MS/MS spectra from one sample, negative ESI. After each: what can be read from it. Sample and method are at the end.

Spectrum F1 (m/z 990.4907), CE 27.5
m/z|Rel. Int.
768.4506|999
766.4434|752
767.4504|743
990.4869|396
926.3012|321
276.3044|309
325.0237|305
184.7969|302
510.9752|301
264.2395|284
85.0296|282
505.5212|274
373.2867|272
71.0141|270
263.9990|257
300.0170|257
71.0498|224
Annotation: Small ions: 85.0296 C4H5O2-, 71.0141 C3H3O2-.

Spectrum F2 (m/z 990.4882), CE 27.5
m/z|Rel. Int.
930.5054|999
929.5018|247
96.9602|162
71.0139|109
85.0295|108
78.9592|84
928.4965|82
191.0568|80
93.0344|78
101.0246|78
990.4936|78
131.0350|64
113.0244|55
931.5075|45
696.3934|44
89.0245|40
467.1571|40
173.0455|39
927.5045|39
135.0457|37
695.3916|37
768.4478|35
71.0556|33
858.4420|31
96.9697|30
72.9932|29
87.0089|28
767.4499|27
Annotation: Small ions: 131.0350 C5H7O4-, 113.0244 C5H5O3-, 101.0246 C4H5O3-, 93.0344 C6H5O-, 85.0295 C4H5O2-, 71.0139 C3H3O2-.

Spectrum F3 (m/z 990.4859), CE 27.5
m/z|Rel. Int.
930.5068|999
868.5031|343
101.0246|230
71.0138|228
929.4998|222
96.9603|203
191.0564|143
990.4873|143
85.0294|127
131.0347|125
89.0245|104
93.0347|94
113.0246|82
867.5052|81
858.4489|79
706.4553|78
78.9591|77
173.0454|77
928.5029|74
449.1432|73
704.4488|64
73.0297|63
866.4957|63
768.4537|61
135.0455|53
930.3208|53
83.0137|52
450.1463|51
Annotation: Small ions: 113.0246 C5H5O3-, 101.0246 C4H5O3-, 93.0347 C6H5O-, 89.0245 C3H5O3-, 85.0294 C4H5O2-, 83.0137 C4H3O2-, 73.0297 C3H5O2-, 71.0138 C3H3O2-.

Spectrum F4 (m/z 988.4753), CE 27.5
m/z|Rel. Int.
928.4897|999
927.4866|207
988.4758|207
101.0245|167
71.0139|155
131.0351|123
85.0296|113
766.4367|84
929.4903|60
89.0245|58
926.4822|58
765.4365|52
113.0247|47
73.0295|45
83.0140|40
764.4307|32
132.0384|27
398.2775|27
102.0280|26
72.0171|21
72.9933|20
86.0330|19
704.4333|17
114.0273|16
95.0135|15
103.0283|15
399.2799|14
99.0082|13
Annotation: Small ions: 131.0351 C5H7O4-, 101.0245 C4H5O3-, 89.0245 C3H5O3-, 85.0296 C4H5O2-, 71.0139 C3H3O2-.

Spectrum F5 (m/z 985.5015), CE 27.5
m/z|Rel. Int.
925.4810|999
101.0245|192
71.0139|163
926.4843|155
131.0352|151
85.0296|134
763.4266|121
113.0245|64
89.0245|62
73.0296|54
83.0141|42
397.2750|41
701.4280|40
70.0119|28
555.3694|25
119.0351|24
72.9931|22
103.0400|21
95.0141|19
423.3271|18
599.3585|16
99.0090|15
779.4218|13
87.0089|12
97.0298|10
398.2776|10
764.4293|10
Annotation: [M+CH3COO]- of C47H74O18; a weak lead is Kudinoside A, CC1OC(OC2C(OC3CCC4(C)C(CCC5(C)C4CC(O)C4=C6C7(CCC(C)(OC7=O)C6(C)O)CCC45C)C3(C)C)OCC(O)C2OC2OC(CO)C(O)C(O)C2O)C(O)C(O)C1O or something close to it.
Peak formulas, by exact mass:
925.4810 = C47H73O18- (C2H4O2 lost)
701.4280 = C40H61O10-
397.2750 = C26H37O3-
131.0352 = C5H7O4-
113.0245 = C5H5O3-
101.0245 = C4H5O3-
89.0245 = C3H5O3-
85.0296 = C4H5O2-
83.0141 = C4H3O2-
73.0296 = C3H5O2-
71.0139 = C3H3O2-

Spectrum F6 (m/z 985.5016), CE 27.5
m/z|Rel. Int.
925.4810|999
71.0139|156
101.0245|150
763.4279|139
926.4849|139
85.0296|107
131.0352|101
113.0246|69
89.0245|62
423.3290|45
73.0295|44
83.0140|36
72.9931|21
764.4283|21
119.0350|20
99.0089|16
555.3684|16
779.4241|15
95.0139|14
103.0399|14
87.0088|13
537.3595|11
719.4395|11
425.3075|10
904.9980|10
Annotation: [M+CH3COO]- of C47H74O18; a weak lead is Kudinoside A, CC1OC(OC2C(OC3CCC4(C)C(CCC5(C)C4CC(O)C4=C6C7(CCC(C)(OC7=O)C6(C)O)CCC45C)C3(C)C)OCC(O)C2OC2OC(CO)C(O)C(O)C2O)C(O)C(O)C1O or something close to it.
Peak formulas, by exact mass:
925.4810 = C47H73O18- (C2H4O2 lost)
763.4279 = C41H63O13-
423.3290 = C29H43O2-
131.0352 = C5H7O4-
113.0246 = C5H5O3-
101.0245 = C4H5O3-
89.0245 = C3H5O3-
85.0296 = C4H5O2-
73.0295 = C3H5O2-
71.0139 = C3H3O2-

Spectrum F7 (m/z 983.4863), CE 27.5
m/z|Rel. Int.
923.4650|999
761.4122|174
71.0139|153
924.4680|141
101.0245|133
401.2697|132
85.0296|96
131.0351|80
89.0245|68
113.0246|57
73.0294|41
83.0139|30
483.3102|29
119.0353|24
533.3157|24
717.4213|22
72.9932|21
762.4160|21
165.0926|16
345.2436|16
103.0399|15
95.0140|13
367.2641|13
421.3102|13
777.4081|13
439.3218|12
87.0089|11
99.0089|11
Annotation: Likely formula C47H72O18 ([M+CH3COO]-, ion C49H75O20-).
Peak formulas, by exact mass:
923.4650 = C47H71O18- (C2H4O2 lost)
761.4122 = C41H61O13-
401.2697 = C25H37O4-
131.0351 = C5H7O4-
113.0246 = C5H5O3-
101.0245 = C4H5O3-
89.0245 = C3H5O3-
85.0296 = C4H5O2-
73.0294 = C3H5O2-
71.0139 = C3H3O2-

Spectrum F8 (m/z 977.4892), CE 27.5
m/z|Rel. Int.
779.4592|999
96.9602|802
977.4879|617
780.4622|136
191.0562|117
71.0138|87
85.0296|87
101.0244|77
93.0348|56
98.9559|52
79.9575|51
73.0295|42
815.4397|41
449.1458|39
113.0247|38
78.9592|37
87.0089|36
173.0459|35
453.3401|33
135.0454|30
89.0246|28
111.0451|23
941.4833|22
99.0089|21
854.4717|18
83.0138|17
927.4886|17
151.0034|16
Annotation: Small ions: 101.0244 C4H5O3-, 93.0348 C6H5O-, 85.0296 C4H5O2-, 71.0138 C3H3O2-.

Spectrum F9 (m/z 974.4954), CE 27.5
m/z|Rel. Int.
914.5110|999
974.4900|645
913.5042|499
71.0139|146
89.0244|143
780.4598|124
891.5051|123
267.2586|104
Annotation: Small ions: 89.0244 C3H5O3-, 71.0139 C3H3O2-.

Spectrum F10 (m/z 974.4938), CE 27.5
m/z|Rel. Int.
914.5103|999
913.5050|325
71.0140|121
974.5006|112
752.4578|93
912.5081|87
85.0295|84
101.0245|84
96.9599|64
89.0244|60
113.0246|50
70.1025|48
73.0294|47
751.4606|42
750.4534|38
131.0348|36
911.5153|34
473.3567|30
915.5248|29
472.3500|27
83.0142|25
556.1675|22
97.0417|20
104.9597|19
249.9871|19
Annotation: Small ions: 101.0245 C4H5O3-, 89.0244 C3H5O3-, 85.0295 C4H5O2-, 71.0140 C3H3O2-.

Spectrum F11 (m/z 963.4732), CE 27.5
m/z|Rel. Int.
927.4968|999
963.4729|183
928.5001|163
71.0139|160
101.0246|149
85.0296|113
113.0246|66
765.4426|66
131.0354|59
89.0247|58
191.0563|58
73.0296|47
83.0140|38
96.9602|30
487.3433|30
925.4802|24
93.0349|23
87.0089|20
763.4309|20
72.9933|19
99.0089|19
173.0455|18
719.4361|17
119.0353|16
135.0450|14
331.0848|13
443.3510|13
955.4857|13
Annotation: Likely formula C47H76O18 ([M+Cl]-, ion C47H76ClO18-).
Peak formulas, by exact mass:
963.4729 = C47H76ClO18- (precursor)
927.4968 = C47H75O18- (HCl lost)
191.0563 = C7H11O6-
131.0354 = C5H7O4-
113.0246 = C5H5O3-
101.0246 = C4H5O3-
89.0247 = C3H5O3-
85.0296 = C4H5O2-
73.0296 = C3H5O2-
71.0139 = C3H3O2-

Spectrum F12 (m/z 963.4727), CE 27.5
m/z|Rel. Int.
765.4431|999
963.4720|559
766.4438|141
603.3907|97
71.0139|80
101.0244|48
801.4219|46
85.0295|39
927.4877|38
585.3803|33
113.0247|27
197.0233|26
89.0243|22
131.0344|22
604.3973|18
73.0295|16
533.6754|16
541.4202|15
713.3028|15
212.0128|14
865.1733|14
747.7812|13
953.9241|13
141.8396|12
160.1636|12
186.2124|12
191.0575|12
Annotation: Best ion formula, uncertain: C47H76ClO18-.
Peak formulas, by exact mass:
963.4720 = C47H76ClO18- (precursor)
801.4219 = C41H66ClO13-
101.0244 = C4H5O3-
71.0139 = C3H3O2-

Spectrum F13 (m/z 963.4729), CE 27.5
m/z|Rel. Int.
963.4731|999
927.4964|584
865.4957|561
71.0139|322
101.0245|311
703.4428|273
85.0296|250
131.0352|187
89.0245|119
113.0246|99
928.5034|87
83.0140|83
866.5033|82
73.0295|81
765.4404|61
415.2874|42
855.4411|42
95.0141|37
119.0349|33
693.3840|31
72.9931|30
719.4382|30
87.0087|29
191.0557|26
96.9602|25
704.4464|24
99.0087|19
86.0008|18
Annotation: Likely formula C47H76O18 ([M+Cl]-, ion C47H76ClO18-).
Peak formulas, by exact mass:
963.4731 = C47H76ClO18- (precursor)
928.5034 = C47H76O18-•
927.4964 = C47H75O18- (HCl lost)
866.5033 = C46H74O15-•
865.4957 = C46H73O15- (CH3ClO3 lost)
855.4411 = C43H67O17-
765.4404 = C35H70ClO15-
693.3840 = C31H62ClO14-
415.2874 = C26H39O4-
191.0557 = C7H11O6-
131.0352 = C5H7O4-
119.0349 = C4H7O4-
113.0246 = C5H5O3-
101.0245 = C4H5O3-
95.0141 = C5H3O2-
89.0245 = C3H5O3-
87.0087 = C3H3O3-
85.0296 = C4H5O2-
83.0140 = C4H3O2-
73.0295 = C3H5O2-
72.9931 = C2HO3-
71.0139 = C3H3O2-

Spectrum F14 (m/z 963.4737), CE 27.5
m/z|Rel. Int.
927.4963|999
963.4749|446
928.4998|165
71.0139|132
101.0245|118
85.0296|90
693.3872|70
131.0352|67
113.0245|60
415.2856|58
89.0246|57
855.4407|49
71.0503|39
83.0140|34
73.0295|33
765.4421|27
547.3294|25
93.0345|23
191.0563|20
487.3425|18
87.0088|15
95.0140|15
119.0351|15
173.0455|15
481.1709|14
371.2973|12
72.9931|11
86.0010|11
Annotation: Likely formula C47H76O18 ([M+Cl]-, ion C47H76ClO18-).
Peak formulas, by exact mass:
963.4749 = C47H76ClO18- (precursor)
927.4963 = C47H75O18- (HCl lost)
855.4407 = C43H67O17-
693.3872 = C37H57O12-
415.2856 = C26H39O4-
131.0352 = C5H7O4-
113.0245 = C5H5O3-
101.0245 = C4H5O3-
89.0246 = C3H5O3-
85.0296 = C4H5O2-
71.0139 = C3H3O2-

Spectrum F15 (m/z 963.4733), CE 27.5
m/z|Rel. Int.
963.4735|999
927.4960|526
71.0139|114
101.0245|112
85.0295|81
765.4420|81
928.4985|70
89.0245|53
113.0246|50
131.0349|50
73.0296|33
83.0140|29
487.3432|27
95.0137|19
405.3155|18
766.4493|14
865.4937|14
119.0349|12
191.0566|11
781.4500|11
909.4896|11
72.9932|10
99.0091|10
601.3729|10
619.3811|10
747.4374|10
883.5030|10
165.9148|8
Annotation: Likely formula C47H76O18 ([M+Cl]-, ion C47H76ClO18-).
Peak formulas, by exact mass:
963.4735 = C47H76ClO18- (precursor)
927.4960 = C47H75O18- (HCl lost)
765.4420 = C35H70ClO15-
487.3432 = C30H47O5-
131.0349 = C5H7O4-
113.0246 = C5H5O3-
101.0245 = C4H5O3-
89.0245 = C3H5O3-
85.0295 = C4H5O2-
83.0140 = C4H3O2-
73.0296 = C3H5O2-
71.0139 = C3H3O2-

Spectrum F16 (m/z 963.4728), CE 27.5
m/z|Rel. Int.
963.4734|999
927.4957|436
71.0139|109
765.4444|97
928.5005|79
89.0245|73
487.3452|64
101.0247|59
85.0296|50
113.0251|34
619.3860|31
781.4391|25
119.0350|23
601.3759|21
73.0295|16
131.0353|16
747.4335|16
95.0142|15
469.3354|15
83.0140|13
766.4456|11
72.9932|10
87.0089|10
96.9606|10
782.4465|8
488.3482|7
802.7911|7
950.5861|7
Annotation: Likely formula C47H76O18 ([M+Cl]-, ion C47H76ClO18-).
Peak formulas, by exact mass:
963.4734 = C47H76ClO18- (precursor)
927.4957 = C47H75O18- (HCl lost)
601.3759 = C35H53O8-
487.3452 = C30H47O5-
119.0350 = C4H7O4-
113.0251 = C5H5O3-
101.0247 = C4H5O3-
89.0245 = C3H5O3-
85.0296 = C4H5O2-
71.0139 = C3H3O2-

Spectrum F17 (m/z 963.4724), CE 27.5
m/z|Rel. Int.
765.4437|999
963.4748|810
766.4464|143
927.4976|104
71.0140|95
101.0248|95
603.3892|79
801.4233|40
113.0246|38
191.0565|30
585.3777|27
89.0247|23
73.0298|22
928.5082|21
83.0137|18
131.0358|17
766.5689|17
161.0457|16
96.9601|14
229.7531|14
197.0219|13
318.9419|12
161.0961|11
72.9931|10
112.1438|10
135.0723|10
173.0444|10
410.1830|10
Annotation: Best ion formula, uncertain: C47H76ClO18-.
Peak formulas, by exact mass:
963.4748 = C47H76ClO18- (precursor)
927.4976 = C47H75O18- (HCl lost)
801.4233 = C41H66ClO13-
603.3892 = C29H60ClO10-
101.0248 = C4H5O3-
71.0140 = C3H3O2-

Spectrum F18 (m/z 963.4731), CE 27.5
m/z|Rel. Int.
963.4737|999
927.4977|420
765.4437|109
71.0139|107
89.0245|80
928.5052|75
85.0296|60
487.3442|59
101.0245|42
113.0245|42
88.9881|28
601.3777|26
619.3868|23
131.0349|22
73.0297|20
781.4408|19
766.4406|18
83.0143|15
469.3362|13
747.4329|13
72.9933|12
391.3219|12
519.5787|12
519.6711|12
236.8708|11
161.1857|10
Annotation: Likely formula C47H76O18 ([M+Cl]-, ion C47H76ClO18-).
Peak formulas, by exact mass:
963.4737 = C47H76ClO18- (precursor)
928.5052 = C47H76O18-•
927.4977 = C47H75O18- (HCl lost)
781.4408 = C41H65O14-
619.3868 = C35H55O9-
487.3442 = C30H47O5-
131.0349 = C5H7O4-
113.0245 = C5H5O3-
101.0245 = C4H5O3-
89.0245 = C3H5O3-
88.9881 = C2HO4-
85.0296 = C4H5O2-
73.0297 = C3H5O2-
71.0139 = C3H3O2-

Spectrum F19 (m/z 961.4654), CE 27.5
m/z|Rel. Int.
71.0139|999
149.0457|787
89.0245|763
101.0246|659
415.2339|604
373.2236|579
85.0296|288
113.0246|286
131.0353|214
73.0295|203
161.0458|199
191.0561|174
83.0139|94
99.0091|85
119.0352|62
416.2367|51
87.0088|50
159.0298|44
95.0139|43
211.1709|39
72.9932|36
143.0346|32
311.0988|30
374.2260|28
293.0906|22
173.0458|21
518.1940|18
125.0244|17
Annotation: Best ion formula, uncertain: C46H73O21-.
Peak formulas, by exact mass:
415.2339 = C21H35O8-
373.2236 = C19H33O7-
191.0561 = C7H11O6-
161.0458 = C6H9O5-
159.0298 = C6H7O5-
149.0457 = C5H9O5-
131.0353 = C5H7O4-
119.0352 = C4H7O4-
113.0246 = C5H5O3-
101.0246 = C4H5O3-
99.0091 = C4H3O3-
95.0139 = C5H3O2-
89.0245 = C3H5O3-
87.0088 = C3H3O3-
85.0296 = C4H5O2-
83.0139 = C4H3O2-
73.0295 = C3H5O2-
71.0139 = C3H3O2-
Structure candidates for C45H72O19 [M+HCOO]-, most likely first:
CC(CCC1(O)OC2CC3C4CC=C5CC(OC6OC(C)C(OC7OC(CO)C(O)C(O)C7O)C(O)C6O)CCC5(C)C4CC(=O)C3(C)C2C1C)COC1OC(CO)C(O)C(O)C1O 0.14
not listed 0.86

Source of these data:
Species named by the depositors: Ilex latifolia
Acquired on: Q Exactive
Title: Reference metabolome of Ilex latifolia, several tissues, redundant spectra removed
